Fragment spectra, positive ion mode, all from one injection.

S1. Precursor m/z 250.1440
> 50 % | 250.1440 [C14H20NO3+ (precursor)]
≤ 10 % | 84.0450 [C4H6NO+ (C10H14O2 lost)] 126.0550 [C6H8NO2+ (C8H12O lost)] 138.0554 [C7H8NO2+ (C7H12O lost)] 140.0710 [C7H10NO2+ (C7H10O lost)] 190.0863 [C11H12NO2+ (C3H8O lost)] 204.1019 [C12H14NO2+ (C2H6O lost)] 219.0492 232.0974 232.1335 [C14H18NO2+ (H2O lost)]
Annotation?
Best ion formula, uncertain: C14H20NO3+. Estimated probability 0.62. Eluted at 60 s.

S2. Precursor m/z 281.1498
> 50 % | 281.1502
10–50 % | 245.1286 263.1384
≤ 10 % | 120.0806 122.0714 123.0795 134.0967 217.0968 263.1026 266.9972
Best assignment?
The ion is C14H21N2O4+. Eluted at 59 s.

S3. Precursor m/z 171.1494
> 50 % | 72.0450 [C3H6NO+ (C6H13N lost)] 89.0715 [C3H9N2O+ (C6H10 lost)] 171.1492 [C9H19N2O+ (precursor)]
10–50 % | 55.0549 [C4H7+ (C5H12N2O lost)] 83.0862 [C6H11+ (C3H8N2O lost)] 148.9770
≤ 10 % | 83.0495 [C5H7O+ (C4H12N2 lost)] 111.0447 130.9666 141.9701
Which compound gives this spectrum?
Likely formula C9H18N2O ([M+H]+, ion C9H19N2O+). Estimated probability 0.88. Eluted at 59 s.
Candidates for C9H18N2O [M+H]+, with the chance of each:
3-Cyclohexyl-1,1-dimethylurea, CN(C)C(=O)NC1CCCCC1: 14%
something else: 86%

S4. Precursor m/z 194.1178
> 50 % | 194.1180 [C11H16NO2+ (precursor)]
10–50 % | 135.0444 [C8H7O2+ (C3H9N lost)]
≤ 10 % | 58.0658 [C3H8N+ (C8H8O2 lost)] 121.0889 [C8H11N+•] 138.0662 141.9707 147.1166 170.9736 176.0697 176.1068 [C11H14NO+ (H2O lost)]
Best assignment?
Best ion formula, uncertain: C11H16NO2+. Estimated probability 0.84. Eluted at 60 s.

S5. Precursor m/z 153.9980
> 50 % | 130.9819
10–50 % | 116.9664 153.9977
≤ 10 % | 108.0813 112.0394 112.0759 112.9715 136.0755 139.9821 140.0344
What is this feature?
Reads as inorganic or metal-containing ion. Estimated probability 0.80. Eluted at 62 s.

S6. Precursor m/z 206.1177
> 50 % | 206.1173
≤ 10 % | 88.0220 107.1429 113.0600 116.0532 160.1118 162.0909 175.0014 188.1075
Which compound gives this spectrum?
The ion is C12H16NO2+. This scan alone may not settle the call. Eluted at 65 s.

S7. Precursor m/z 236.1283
> 50 % | 236.1284 [C13H18NO3+ (precursor)]
≤ 10 % | 67.9548 148.0760 [C9H10NO+ (C4H8O2 lost)] 176.1074 [C11H14NO+ (C2H4O2 lost)] 190.0860 [C11H12NO2+ (C2H6O lost)] 200.1065 213.9230 218.0814 218.1183 [C13H16NO2+ (H2O lost)] 218.1537
Best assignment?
Best ion formula, uncertain: C13H18NO3+. Estimated probability 0.77. Eluted at 63 s.

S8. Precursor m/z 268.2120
> 50 % | 74.0970
≤ 10 % | 57.0706 [C4H9+] 194.1174 208.1328 222.1487 224.9014 250.1454
Annotation?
Best ion formula, uncertain: C12H30NO5+. Estimated probability 0.58. Eluted at 62 s.

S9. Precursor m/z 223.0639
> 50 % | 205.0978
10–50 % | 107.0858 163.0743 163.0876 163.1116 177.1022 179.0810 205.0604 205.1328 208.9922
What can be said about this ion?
Small ions: 107.0858 C8H11+. Eluted at 61 s.

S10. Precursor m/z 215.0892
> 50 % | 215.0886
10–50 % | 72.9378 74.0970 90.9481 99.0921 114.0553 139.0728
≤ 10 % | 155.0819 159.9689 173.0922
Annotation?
Small ions: 173.0922 C7H13N2O3+, 155.0819 C7H11N2O2+, 99.0921 C5H11N2+. Eluted at 64 s.

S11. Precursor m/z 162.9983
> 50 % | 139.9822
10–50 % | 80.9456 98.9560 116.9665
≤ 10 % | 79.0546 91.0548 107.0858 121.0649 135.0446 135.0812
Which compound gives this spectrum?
Reads as inorganic or metal-containing ion. Estimated probability 0.80. Eluted at 63 s.

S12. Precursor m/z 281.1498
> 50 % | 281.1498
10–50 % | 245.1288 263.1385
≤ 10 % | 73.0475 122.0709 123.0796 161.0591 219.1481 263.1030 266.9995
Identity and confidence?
The ion is C14H21N2O4+. Eluted at 64 s.

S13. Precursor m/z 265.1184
> 50 % | 265.1191 [C13H17N2O4+ (precursor)]
10–50 % | 247.1081 [C13H15N2O3+ (H2O lost)]
≤ 10 % | 87.0447 [C4H7O2+ (C9H10N2O2 lost)] 162.0919 [C10H12NO+ (C3H5NO3 lost)] 177.0911 [C11H13O2+ (C2H4N2O2 lost)] 203.1174 219.1145 221.1288 [C12H17N2O2+ (CO2 lost)] 229.0971 [C13H13N2O2+ (2 H2O lost)] 247.1391
Identity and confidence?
Likely formula C13H16N2O4 ([M+H]+, ion C13H17N2O4+). Estimated probability 0.70. Eluted at 63 s.

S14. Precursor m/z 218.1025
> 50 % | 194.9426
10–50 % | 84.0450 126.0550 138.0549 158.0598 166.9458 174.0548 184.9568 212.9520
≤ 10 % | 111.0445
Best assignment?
The ion is C9H16NO5+. Eluted at 62 s.

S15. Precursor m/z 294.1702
> 50 % | 294.1703 [C16H24NO4+ (precursor)]
≤ 10 % | 74.0967 [C4H12N+] 144.0661 [C6H10NO3+ (C10H14O lost)] 196.0969 [C10H14NO3+ (C6H10O lost)] 220.0974 [C12H14NO3+ (C4H10O lost)] 221.1494 221.1687 249.0133 276.0900 276.1611 [C16H22NO3+ (H2O lost)]
What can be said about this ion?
Best ion formula, uncertain: C16H24NO4+. Estimated probability 0.55. Eluted at 63 s.

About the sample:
Source given for the study: environmental samples
MS platform: Q Exactive HF
Preparation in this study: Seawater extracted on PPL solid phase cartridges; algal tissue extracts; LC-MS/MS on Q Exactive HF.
Water position: Benthos
Extract: PPL solid phase extraction
Setting: kelp forest site 2
Material: seawater dissolved organic matter
Dataset: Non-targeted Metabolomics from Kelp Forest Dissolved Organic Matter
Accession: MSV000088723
